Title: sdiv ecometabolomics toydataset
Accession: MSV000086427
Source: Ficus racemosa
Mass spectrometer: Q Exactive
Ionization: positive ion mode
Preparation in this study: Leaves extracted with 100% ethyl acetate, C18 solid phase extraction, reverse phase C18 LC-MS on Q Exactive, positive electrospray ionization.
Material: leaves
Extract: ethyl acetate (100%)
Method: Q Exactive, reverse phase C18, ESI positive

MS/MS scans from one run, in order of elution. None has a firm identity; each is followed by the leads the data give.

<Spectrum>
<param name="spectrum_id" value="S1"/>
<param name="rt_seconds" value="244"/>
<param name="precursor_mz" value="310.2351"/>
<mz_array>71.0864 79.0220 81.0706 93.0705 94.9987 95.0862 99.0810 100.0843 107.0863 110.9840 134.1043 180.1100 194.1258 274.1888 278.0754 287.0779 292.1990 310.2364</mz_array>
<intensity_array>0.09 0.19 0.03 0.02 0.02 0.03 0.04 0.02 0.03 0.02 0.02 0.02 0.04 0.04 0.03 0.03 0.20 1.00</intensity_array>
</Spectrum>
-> Ion formula C16H33NNaO3+; adduct and structure open. This ion alone may not settle the call.

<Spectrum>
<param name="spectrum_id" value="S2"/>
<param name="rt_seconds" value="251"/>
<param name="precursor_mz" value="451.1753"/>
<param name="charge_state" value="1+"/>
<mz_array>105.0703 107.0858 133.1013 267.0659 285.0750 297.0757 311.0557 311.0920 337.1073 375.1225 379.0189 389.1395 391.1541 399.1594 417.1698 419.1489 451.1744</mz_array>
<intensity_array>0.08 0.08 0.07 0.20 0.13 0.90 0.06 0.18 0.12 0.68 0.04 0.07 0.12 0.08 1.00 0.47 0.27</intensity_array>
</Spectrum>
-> Tentative composition C26H27O7+.

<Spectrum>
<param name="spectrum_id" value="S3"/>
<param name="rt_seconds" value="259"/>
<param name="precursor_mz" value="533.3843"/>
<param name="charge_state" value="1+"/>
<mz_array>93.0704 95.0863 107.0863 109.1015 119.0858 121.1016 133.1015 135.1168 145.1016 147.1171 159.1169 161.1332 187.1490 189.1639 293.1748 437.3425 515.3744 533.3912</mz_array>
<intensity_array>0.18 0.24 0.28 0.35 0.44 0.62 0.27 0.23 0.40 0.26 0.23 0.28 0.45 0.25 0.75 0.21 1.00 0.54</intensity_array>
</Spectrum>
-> Mass differences fit H2O to 515.3744. Low-mass fragments fit 161.1332 C12H17+, 147.1171 C11H15+, 145.1016 C11H13+, 119.0858 C9H11+, 109.1015 C8H13+, 107.0863 C8H11+, 95.0863 C7H11+, 93.0704 C7H9+.

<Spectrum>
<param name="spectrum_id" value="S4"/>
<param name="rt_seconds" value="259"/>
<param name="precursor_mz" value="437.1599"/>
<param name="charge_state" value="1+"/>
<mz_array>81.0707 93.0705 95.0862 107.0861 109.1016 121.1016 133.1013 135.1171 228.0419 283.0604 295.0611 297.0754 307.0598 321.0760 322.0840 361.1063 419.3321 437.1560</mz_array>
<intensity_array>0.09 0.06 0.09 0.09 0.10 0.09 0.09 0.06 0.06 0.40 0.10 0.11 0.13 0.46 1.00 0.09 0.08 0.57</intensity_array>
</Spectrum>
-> Low-mass fragments fit 135.1171 C10H15+, 109.1016 C8H13+, 107.0861 C8H11+, 95.0862 C7H11+, 93.0705 C7H9+, 81.0707 C6H9+. Formula candidates: C17H29N2O9S+ (score 0.12, explains 85%).

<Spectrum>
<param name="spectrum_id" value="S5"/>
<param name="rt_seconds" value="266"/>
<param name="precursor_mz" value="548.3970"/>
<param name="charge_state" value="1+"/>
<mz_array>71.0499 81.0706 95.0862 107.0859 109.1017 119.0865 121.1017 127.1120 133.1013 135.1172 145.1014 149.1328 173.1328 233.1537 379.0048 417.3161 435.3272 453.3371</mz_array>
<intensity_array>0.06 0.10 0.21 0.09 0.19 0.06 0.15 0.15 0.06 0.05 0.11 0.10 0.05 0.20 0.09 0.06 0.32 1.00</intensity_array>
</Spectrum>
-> Tentative composition C32H54NO6+. This ion alone may not settle the call. (p = 0.54).
Annotated peaks: 71.0499: C4H7O+ | 81.0706: C6H9+ | 95.0862: C7H11+ | 107.0859: C8H11+ | 109.1017: C8H13+ | 119.0865: C9H11+ | 127.1120: C8H15O+ | 135.1172: C10H15+ | 145.1014: C11H13+ | 149.1328: C11H17+ | 173.1328: C13H17+ | 233.1537: C15H21O2+ | 417.3161: C30H41O+ | 435.3272: C30H43O2+ | 453.3371: C30H45O3+ (C2H9NO3 lost)

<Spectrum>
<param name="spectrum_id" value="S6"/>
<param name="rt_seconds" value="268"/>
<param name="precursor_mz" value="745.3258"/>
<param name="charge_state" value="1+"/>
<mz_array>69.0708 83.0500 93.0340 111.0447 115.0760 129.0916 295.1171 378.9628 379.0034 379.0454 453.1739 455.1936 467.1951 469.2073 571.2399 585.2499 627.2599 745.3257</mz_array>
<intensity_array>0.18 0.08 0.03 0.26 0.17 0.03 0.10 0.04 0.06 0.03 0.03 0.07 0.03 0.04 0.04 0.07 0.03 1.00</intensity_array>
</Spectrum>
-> Tentative composition C33H54NaO17+. (p = 0.53).
Annotated peaks: 69.0708: C5H9+ | 83.0500: C5H7O+ | 93.0340: C6H5O+ | 111.0447: C6H7O2+ | 115.0760: C6H11O2+ | 129.0916: C7H13O2+ | 295.1171: C13H20NaO6+ | 453.1739: C20H30NaO10+ | 455.1936: C22H31O10+ | 745.3257: C33H54NaO17+ precursor

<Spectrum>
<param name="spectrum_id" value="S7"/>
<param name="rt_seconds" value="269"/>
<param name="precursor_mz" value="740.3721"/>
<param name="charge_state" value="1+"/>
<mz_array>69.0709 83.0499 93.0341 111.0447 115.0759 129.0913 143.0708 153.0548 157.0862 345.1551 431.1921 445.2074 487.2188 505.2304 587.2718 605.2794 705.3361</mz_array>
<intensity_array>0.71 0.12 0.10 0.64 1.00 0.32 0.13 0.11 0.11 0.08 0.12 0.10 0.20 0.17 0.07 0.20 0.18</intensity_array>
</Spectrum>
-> Mass differences fit H2O + NH3 to 705.3361. Low-mass fragments fit 157.0862 C8H13O3+, 153.0548 C8H9O3+, 143.0708 C7H11O3+, 129.0913 C7H13O2+, 115.0759 C6H11O2+, 111.0447 C6H7O2+, 93.0341 C6H5O+, 83.0499 C5H7O+.

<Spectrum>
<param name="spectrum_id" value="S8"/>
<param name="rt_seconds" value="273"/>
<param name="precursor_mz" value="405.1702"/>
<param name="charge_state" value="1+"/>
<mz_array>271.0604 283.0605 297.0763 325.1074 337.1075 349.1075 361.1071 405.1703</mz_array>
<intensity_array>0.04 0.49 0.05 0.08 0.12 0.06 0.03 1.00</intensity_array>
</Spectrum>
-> C25H25O5+; most likely C25H24O5 as [M+H]+. No structure assigned. Class: Isoflavonoids. (p = 0.73).
Annotated peaks: 271.0604: C15H11O5+ | 283.0605: C16H11O5+ | 297.0763: C17H13O5+ | 325.1074: C19H17O5+ (C6H8 lost) | 337.1075: C20H17O5+ (C5H8 lost) | 349.1075: C21H17O5+ (C4H8 lost) | 405.1703: C25H25O5+ precursor

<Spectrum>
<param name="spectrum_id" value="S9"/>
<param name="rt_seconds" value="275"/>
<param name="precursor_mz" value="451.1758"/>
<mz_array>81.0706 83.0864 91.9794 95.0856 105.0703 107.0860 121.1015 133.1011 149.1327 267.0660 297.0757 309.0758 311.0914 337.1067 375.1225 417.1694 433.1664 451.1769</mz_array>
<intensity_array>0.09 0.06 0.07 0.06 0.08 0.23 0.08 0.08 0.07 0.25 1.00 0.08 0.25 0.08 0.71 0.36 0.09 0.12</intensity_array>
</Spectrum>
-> Tentative composition C26H27O7+.

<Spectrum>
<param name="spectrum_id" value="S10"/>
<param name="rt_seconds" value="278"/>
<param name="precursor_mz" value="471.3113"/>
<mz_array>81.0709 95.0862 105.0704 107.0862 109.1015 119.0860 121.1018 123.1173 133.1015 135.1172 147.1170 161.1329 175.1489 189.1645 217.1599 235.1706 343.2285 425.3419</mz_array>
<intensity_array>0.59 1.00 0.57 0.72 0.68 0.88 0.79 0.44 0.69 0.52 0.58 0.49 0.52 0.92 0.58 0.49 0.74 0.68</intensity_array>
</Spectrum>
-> Tentative composition C29H43O5+. (p = 0.50).
Annotated peaks: 81.0709: C6H9+ | 95.0862: C7H11+ | 105.0704: C8H9+ | 107.0862: C8H11+ | 109.1015: C8H13+ | 119.0860: C9H11+ | 123.1173: C9H15+ | 135.1172: C10H15+ | 147.1170: C11H15+ | 161.1329: C12H17+ | 175.1489: C13H19+ | 189.1645: C14H21+ | 217.1599: C15H21O+ | 235.1706: C15H23O2+ | 343.2285: C22H31O3+

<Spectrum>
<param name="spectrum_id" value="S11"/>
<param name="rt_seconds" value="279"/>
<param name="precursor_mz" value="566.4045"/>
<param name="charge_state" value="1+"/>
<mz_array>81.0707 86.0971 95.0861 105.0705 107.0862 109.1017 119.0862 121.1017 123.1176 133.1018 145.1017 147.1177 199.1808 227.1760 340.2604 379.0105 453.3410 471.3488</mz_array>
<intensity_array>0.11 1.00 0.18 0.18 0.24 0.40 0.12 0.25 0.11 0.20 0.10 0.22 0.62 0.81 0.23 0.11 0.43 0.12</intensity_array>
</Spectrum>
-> Low-mass fragments fit 147.1177 C11H15+, 145.1017 C11H13+, 123.1176 C9H15+, 119.0862 C9H11+, 109.1017 C8H13+, 107.0862 C8H11+, 105.0705 C8H9+, 95.0861 C7H11+, 86.0971 C5H12N+, 81.0707 C6H9+. Often a marker: 86.0971 (leucine or isoleucine immonium); isomers are possible.

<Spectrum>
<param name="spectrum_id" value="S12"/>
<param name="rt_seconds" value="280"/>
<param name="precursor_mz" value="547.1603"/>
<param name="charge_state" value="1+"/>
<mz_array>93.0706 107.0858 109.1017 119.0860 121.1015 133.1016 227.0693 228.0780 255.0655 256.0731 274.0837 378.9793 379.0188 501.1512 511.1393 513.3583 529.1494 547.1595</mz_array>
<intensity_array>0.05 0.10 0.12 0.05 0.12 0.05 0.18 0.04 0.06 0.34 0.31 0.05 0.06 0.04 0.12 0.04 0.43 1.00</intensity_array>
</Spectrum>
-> Tentative composition C30H27O10+.

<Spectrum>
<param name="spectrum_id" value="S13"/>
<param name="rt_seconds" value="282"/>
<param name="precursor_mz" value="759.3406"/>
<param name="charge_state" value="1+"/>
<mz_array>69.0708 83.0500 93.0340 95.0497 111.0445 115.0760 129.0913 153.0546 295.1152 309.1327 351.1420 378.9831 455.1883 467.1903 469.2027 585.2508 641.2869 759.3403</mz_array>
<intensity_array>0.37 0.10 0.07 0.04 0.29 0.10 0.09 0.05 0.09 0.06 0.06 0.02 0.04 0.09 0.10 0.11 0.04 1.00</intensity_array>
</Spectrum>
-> Low-mass fragments fit 129.0913 C7H13O2+, 115.0760 C6H11O2+, 111.0445 C6H7O2+, 95.0497 C6H7O+, 93.0340 C6H5O+, 83.0500 C5H7O+.

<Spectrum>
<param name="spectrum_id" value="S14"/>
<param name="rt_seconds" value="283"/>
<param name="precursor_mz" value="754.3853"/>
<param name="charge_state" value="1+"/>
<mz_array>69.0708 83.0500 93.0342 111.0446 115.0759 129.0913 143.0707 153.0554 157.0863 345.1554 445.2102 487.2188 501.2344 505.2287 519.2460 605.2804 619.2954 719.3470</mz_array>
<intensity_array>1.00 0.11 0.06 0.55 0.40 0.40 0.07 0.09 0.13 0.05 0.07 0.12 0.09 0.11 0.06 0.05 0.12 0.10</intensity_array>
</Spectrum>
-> Low-mass fragments fit 157.0863 C8H13O3+, 153.0554 C8H9O3+, 143.0707 C7H11O3+, 129.0913 C7H13O2+, 115.0759 C6H11O2+, 111.0446 C6H7O2+, 93.0342 C6H5O+, 83.0500 C5H7O+.

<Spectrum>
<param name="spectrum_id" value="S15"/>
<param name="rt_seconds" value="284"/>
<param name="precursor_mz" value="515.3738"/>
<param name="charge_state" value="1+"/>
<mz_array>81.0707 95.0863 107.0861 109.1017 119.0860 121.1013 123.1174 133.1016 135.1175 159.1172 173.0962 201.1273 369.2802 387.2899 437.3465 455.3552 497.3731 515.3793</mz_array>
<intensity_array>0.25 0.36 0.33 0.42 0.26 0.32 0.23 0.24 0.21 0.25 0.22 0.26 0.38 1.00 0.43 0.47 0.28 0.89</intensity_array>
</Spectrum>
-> Mass differences fit C2H4O2 to 455.3552. Low-mass fragments fit 159.1172 C12H15+, 135.1175 C10H15+, 123.1174 C9H15+, 119.0860 C9H11+, 109.1017 C8H13+, 107.0861 C8H11+, 95.0863 C7H11+, 81.0707 C6H9+.

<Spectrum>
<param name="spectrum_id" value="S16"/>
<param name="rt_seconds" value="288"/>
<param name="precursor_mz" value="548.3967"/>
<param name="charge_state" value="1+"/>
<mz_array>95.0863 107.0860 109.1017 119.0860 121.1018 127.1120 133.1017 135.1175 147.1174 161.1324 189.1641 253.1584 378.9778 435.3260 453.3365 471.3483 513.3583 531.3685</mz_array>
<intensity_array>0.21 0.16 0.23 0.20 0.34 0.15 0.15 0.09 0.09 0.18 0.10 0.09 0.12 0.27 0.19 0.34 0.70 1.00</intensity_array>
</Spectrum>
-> Low-mass fragments fit 147.1174 C11H15+, 135.1175 C10H15+, 127.1120 C8H15O+, 119.0860 C9H11+, 109.1017 C8H13+, 107.0860 C8H11+, 95.0863 C7H11+.

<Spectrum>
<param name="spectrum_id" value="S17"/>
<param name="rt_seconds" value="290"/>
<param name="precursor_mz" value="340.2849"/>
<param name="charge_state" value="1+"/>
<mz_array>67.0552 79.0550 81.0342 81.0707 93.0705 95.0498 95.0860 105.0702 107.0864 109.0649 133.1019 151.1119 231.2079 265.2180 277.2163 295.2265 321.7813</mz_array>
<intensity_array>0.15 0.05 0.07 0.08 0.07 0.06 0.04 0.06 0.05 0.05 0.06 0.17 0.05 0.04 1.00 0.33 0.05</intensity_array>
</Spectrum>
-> C20H38NO3+; most likely C20H34O3 as [M+NH4]+. No structure assigned.

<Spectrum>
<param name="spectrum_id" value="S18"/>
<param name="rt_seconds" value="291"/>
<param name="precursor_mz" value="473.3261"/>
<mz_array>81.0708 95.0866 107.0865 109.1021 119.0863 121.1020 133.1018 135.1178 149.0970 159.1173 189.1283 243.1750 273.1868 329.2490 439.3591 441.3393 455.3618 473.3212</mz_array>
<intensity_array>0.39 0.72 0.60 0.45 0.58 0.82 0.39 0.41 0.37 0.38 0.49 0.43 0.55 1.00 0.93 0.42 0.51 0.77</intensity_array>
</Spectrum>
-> Tentative composition C29H45O5+. (p = 0.81).
Annotated peaks: 81.0708: C6H9+ | 95.0866: C7H11+ | 107.0865: C8H11+ | 109.1021: C8H13+ | 119.0863: C9H11+ | 135.1178: C10H15+ | 149.0970: C10H13O+ | 159.1173: C12H15+ | 189.1283: C13H17O+ | 243.1750: C17H23O+ | 273.1868: C18H25O2+ | 329.2490: C22H33O2+

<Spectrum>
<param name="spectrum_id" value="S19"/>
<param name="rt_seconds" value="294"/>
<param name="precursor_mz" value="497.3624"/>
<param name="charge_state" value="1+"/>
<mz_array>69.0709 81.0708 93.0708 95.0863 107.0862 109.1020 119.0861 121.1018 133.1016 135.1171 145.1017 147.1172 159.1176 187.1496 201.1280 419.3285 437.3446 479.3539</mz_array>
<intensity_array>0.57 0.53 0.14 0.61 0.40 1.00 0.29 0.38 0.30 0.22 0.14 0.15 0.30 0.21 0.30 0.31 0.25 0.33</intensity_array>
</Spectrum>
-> Mass differences fit H2O to 479.3539. Low-mass fragments fit 159.1176 C12H15+, 147.1172 C11H15+, 145.1017 C11H13+, 135.1171 C10H15+, 119.0861 C9H11+, 109.1020 C8H13+, 107.0862 C8H11+, 95.0863 C7H11+, 93.0708 C7H9+, 81.0708 C6H9+.

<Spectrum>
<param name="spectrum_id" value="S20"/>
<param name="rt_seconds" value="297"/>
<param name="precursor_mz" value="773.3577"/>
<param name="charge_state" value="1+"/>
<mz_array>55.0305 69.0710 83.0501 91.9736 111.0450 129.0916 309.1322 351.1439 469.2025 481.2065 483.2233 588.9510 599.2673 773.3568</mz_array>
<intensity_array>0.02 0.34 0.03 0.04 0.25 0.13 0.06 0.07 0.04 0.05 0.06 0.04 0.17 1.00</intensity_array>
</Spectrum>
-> Low-mass fragments fit 129.0916 C7H13O2+, 111.0450 C6H7O2+, 83.0501 C5H7O+.

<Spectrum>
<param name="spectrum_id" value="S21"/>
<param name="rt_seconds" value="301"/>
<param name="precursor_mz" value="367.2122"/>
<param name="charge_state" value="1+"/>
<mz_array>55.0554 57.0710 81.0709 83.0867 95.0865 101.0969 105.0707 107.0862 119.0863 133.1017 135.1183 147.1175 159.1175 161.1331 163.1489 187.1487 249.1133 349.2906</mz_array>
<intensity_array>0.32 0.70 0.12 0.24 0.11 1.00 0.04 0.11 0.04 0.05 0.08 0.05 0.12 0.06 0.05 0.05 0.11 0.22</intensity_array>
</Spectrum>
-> [M+H]+ of C20H30O6; a weak lead is Bis(2-butoxyethyl) phthalate, CCCCOCCOC(=O)c1ccccc1C(=O)OCCOCCCC or something close to it. Class: Benzene and substituted derivatives. (p = 0.65).
Possible structures for C20H30O6 [M+H]+ (probability): Bis(2-butoxyethyl) phthalate, CCCCOCCOC(=O)c1ccccc1C(=O)OCCOCCCC (0.25) | none of these (0.75)
Annotated peaks: 55.0554: C4H7+ | 57.0710: C4H9+ | 81.0709: C6H9+ | 83.0867: C6H11+ | 95.0865: C7H11+ | 101.0969: C6H13O+ | 105.0707: C8H9+ | 107.0862: C8H11+ | 119.0863: C9H11+ | 135.1183: C10H15+ | 147.1175: C11H15+ | 159.1175: C12H15+ | 161.1331: C12H17+ | 163.1489: C12H19+ | 187.1487: C14H19+ | 249.1133: C14H17O4+

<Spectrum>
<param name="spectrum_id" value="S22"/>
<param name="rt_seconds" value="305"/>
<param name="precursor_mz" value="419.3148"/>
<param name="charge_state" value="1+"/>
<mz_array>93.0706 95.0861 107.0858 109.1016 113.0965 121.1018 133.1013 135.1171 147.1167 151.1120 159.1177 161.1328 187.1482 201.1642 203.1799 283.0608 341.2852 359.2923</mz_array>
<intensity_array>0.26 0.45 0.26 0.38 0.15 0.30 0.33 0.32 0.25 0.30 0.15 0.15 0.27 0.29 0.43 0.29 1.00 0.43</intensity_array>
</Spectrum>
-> Low-mass fragments fit 161.1328 C12H17+, 159.1177 C12H15+, 151.1120 C10H15O+, 135.1171 C10H15+, 113.0965 C7H13O+, 109.1016 C8H13+, 107.0858 C8H11+, 95.0861 C7H11+, 93.0706 C7H9+.

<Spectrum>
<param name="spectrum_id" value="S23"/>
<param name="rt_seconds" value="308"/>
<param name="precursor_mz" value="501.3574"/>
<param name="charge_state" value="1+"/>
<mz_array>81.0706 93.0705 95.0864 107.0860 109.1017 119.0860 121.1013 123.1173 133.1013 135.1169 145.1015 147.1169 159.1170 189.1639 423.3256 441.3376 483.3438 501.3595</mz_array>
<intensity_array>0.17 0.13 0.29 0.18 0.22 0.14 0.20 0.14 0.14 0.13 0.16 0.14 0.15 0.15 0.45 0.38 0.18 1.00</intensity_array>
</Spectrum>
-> Ion formula C31H49O5+; adduct and structure open. (p = 1.00).
Annotated peaks: 81.0706: C6H9+ | 93.0705: C7H9+ | 95.0864: C7H11+ | 107.0860: C8H11+ | 109.1017: C8H13+ | 119.0860: C9H11+ | 123.1173: C9H15+ | 135.1169: C10H15+ | 145.1015: C11H13+ | 147.1169: C11H15+ | 159.1170: C12H15+ | 189.1639: C14H21+ | 441.3376: C29H45O3+ (C2H4O2 lost) | 501.3595: C31H49O5+ precursor

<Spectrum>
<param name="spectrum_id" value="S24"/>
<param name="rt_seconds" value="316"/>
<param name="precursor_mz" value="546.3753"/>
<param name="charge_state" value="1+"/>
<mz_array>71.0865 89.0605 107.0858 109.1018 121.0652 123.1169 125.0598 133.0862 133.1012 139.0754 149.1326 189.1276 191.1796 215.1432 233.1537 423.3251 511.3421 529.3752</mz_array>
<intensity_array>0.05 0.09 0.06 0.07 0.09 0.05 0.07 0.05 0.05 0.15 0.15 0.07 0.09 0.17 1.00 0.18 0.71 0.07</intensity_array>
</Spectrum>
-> Low-mass fragments fit 149.1326 C11H17+, 123.1169 C9H15+, 121.0652 C8H9O+, 109.1018 C8H13+, 107.0858 C8H11+, 89.0605 C4H9O2+.

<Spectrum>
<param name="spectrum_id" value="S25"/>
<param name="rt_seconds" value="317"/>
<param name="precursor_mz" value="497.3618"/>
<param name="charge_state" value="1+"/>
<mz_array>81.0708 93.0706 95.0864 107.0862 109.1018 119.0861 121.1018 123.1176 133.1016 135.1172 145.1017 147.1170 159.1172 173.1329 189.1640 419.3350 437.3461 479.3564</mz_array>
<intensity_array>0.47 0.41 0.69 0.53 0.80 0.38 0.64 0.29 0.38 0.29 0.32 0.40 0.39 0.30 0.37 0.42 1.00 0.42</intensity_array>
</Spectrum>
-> Low-mass fragments fit 173.1329 C13H17+, 159.1172 C12H15+, 147.1170 C11H15+, 145.1017 C11H13+, 135.1172 C10H15+, 123.1176 C9H15+, 119.0861 C9H11+, 109.1018 C8H13+, 107.0862 C8H11+, 95.0864 C7H11+, 93.0706 C7H9+.
